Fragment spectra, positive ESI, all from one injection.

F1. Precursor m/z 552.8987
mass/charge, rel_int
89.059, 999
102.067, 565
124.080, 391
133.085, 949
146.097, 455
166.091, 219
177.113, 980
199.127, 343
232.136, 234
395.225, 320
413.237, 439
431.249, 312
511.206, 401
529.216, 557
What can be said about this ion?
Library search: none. No confident formula. Fragments with one fitting formula: 146.097 C10H12N+, 89.059 C4H9O2+. Often a marker: 89.059 (polyethylene glycol unit); isomers are possible. RT 4.3 min.

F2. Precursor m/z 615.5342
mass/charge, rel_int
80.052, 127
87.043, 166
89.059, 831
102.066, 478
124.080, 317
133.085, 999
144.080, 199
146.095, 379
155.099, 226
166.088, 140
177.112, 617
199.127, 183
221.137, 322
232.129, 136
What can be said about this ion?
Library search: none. No confident formula. Fragments with one fitting formula: 89.059 C4H9O2+, 87.043 C4H7O2+. Often a marker: 89.059 (polyethylene glycol unit); isomers are possible. RT 4.3 min.

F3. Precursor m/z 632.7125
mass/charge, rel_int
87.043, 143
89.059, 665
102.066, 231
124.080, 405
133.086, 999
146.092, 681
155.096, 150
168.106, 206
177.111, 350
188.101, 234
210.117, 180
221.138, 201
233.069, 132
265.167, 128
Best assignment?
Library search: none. No confident formula. Fragments with one fitting formula: 89.059 C4H9O2+, 87.043 C4H7O2+. Often a marker: 89.059 (polyethylene glycol unit); isomers are possible. RT 4.3 min.

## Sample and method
Source: Homo sapiens
Acquired on: impact
Extract: ethanol-water (9:1)
Time: day 24
Method: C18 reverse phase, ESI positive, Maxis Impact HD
Clinical group: healthy
Material: feces
Dataset: Malawi Legume Study
Accession: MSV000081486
